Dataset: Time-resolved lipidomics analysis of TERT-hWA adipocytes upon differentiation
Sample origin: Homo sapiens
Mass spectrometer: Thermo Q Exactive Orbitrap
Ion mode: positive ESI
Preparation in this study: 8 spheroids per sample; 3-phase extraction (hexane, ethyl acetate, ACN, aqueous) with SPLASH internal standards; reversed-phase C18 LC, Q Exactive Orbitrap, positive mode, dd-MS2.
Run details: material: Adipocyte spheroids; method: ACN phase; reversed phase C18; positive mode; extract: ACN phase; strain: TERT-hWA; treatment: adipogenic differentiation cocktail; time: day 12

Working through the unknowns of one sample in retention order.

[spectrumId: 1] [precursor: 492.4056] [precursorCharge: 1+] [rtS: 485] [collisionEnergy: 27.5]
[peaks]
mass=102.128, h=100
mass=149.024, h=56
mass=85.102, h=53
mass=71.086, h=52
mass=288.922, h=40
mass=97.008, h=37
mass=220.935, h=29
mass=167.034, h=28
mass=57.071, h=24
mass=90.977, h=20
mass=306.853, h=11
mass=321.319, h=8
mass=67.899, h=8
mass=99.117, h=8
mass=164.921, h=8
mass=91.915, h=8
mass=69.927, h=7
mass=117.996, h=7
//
Assigned ions: 167.034 C8H7O4+, 149.024 C8H5O3+, 85.102 C6H13+, 71.086 C5H11+. Tentative composition C30H54NO4+. Likely class: Benzene and substituted derivatives.

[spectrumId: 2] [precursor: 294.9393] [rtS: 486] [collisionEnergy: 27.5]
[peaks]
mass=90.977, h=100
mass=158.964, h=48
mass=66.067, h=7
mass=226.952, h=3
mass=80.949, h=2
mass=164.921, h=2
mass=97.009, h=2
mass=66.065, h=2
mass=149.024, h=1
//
Likely inorganic or metal-containing ion.

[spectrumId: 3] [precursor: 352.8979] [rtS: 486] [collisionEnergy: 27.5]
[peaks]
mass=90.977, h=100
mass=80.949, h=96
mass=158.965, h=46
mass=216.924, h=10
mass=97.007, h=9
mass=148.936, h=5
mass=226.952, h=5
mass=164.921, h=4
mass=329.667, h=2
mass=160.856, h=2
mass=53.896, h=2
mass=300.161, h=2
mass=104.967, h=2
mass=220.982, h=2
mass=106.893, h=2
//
Likely inorganic or metal-containing ion.

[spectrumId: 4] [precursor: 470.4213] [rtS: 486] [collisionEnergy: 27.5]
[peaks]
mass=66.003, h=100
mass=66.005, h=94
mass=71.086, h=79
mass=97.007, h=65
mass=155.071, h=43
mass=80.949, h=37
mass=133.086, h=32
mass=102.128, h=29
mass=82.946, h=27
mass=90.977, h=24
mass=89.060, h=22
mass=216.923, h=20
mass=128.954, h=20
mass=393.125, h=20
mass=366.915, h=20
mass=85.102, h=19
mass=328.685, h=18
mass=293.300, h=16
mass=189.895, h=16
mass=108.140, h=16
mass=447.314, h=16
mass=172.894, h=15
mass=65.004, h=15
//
Fragment formulas: 155.071 C8H11O3+, 85.102 C6H13+, 71.086 C5H11+. Tentative composition C28H56NO4+.

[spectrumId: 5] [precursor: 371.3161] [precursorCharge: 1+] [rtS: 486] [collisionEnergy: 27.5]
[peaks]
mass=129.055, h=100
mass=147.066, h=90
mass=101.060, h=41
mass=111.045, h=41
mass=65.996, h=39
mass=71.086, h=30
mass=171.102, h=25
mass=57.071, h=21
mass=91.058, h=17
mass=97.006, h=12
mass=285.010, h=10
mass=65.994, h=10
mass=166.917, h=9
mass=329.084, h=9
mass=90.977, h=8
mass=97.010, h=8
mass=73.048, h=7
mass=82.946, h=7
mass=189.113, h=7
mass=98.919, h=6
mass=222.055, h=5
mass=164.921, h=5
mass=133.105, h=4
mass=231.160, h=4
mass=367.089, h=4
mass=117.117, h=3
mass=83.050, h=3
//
Fragment formulas: 147.066 C6H11O4+, 129.055 C6H9O3+, 111.045 C6H7O2+, 101.060 C5H9O2+. [M+H]+ of C22H42O4, probably Di(2-ethylhexyl) adipate, CCCCC(CC)COC(=O)CCCCC(=O)OCC(CC)CCCC.
Ranked candidates for C22H42O4 [M+H]+: Di(2-ethylhexyl) adipate, CCCCC(CC)COC(=O)CCCCC(=O)OCC(CC)CCCC: 0.85; something else: 0.15

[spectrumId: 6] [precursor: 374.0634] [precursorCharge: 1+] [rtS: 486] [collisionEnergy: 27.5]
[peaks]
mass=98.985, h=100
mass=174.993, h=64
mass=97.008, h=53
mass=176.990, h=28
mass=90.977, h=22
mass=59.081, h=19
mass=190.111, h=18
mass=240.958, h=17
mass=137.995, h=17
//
Likely inorganic or metal-containing ion. A better scan would help confirm this.

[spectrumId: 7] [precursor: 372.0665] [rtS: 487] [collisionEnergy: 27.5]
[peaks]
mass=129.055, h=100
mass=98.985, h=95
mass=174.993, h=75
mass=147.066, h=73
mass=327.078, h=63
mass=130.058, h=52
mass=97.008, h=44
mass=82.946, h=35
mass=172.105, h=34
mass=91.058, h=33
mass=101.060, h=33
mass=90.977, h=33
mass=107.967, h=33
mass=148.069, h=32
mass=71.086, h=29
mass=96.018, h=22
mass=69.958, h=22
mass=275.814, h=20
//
Fragments with one fitting formula: 147.066 C6H11O4+, 129.055 C6H9O3+, 101.060 C5H9O2+. Formula: undetermined. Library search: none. The spectrum may be mixed.

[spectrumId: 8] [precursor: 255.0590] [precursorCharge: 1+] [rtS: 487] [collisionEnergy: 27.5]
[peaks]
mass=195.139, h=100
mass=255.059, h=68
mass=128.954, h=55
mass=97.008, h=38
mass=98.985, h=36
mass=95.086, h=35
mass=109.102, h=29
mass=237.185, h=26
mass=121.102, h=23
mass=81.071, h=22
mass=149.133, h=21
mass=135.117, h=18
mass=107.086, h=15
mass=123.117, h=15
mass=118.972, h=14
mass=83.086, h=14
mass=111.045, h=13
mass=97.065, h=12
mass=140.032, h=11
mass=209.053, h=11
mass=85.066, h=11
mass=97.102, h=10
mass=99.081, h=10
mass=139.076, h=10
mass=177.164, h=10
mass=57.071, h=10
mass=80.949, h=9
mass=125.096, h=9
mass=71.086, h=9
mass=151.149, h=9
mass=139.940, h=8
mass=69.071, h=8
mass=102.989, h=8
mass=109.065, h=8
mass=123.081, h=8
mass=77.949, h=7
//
Formula: undetermined. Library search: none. The spectrum may be mixed.

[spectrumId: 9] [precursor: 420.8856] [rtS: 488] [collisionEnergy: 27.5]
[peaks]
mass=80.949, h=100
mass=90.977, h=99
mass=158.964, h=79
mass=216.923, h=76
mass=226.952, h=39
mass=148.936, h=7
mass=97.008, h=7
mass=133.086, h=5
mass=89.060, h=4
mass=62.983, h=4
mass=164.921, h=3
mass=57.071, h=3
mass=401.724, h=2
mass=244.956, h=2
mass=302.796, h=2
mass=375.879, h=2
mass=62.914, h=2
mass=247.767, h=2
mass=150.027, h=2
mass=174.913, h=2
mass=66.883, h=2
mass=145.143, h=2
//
Likely inorganic or metal-containing ion.

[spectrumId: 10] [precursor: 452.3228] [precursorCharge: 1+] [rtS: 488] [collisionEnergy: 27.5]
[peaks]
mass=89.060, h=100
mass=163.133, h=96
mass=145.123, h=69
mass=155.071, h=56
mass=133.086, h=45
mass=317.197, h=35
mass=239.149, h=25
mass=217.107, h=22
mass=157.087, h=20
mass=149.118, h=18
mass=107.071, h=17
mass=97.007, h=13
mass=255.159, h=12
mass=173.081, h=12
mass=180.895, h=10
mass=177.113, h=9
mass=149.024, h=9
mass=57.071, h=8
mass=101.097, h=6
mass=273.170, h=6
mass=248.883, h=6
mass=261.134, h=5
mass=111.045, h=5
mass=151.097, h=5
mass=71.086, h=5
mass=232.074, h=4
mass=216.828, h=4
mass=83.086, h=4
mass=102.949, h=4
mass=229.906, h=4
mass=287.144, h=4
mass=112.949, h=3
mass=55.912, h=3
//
Fragments: 163.133 C8H19O3+, 155.071 C8H11O3+, 145.123 C8H17O2+, 89.060 C4H9O2+. [M+NH4]+ of C22H42O8, probably Bis[2-(2-butoxyethoxy)ethyl] hexandioate, CCCCOCCOCCOC(=O)CCCCC(=O)OCCOCCOCCCC.
Ranked candidates for C22H42O8 [M+NH4]+: Bis[2-(2-butoxyethoxy)ethyl] hexandioate, CCCCOCCOCCOC(=O)CCCCC(=O)OCCOCCOCCCC: 0.71; something else: 0.29

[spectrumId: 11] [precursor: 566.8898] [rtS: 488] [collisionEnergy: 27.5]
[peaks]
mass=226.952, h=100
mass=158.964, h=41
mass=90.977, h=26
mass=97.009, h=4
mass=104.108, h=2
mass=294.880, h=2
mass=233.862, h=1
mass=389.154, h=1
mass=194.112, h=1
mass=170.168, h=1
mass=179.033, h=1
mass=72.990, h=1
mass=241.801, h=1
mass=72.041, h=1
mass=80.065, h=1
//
Likely inorganic or metal-containing ion.

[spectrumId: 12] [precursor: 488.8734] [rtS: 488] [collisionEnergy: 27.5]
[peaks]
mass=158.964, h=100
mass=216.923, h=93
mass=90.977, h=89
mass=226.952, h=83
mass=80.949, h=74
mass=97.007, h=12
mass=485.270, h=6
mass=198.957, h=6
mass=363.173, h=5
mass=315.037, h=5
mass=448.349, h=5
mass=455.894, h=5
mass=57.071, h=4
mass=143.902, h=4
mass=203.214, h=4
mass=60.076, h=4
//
Likely inorganic or metal-containing ion.

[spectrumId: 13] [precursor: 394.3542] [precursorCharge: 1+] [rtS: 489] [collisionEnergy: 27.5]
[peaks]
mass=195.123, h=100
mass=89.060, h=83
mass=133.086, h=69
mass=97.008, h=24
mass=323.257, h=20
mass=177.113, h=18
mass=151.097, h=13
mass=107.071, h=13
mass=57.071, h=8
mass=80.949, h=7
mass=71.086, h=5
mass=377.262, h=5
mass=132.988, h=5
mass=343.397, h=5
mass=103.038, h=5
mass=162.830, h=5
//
Fragments with one fitting formula: 151.097 C6H15O4+, 133.086 C6H13O3+, 107.071 C4H11O3+, 89.060 C4H9O2+. Formula: undetermined. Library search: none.

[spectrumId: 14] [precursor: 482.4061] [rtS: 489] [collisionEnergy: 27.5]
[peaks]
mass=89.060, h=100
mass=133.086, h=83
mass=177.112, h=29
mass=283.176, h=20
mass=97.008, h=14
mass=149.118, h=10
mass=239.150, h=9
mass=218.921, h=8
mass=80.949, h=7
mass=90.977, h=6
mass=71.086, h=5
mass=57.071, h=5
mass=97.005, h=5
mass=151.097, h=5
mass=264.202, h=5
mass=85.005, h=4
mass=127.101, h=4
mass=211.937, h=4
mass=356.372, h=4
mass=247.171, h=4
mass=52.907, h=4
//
Peaks explained: 283.176 C12H27O7+, 239.150 C10H23O6+, 151.097 C6H15O4+, 149.118 C7H17O3+, 71.086 C5H11+, 57.071 C4H9+. C25H56NO7+; most likely C25H52O7 as [M+NH4]+. No structure assigned. Likely class: Organooxygen compounds.
Ranked candidates for C25H52O7 [M+NH4]+: CCCCCCCCCCCCCOCCOCCOCCOCCOCCOCCO: 0.27; CCCCCCCCCCCC(C)OCCOCCOCCOCCOCCOCCO (in silico): 0.08; something else: 0.65

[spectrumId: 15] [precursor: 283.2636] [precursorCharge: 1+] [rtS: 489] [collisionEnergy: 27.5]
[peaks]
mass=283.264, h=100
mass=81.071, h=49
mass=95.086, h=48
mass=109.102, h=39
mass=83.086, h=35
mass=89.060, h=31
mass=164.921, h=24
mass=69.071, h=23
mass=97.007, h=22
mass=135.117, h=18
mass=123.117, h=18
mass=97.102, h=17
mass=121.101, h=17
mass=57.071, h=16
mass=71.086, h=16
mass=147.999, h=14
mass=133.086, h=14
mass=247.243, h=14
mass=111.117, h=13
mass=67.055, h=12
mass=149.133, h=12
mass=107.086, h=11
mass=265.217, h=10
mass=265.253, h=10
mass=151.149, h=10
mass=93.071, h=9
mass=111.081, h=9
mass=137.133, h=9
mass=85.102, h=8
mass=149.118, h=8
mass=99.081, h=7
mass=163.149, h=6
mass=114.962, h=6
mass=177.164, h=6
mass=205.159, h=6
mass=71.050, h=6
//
Precursor loses H2O to 265.253, 2 H2O to 247.243. C18H35O2+; most likely C18H34O2 as [M+H]+. No structure assigned.

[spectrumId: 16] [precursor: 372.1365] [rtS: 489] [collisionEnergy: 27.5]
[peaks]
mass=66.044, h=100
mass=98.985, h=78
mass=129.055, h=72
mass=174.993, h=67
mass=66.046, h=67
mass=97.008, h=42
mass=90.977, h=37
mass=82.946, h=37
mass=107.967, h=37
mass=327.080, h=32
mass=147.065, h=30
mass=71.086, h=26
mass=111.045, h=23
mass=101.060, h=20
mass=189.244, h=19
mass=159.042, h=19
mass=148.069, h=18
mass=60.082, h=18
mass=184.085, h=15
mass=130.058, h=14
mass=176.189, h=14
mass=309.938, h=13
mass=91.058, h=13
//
Precursor loses C2H7N to 327.080. Fragments with one fitting formula: 147.065 C6H11O4+, 129.055 C6H9O3+, 111.045 C6H7O2+, 101.060 C5H9O2+. Formula: undetermined. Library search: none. The spectrum may be mixed.
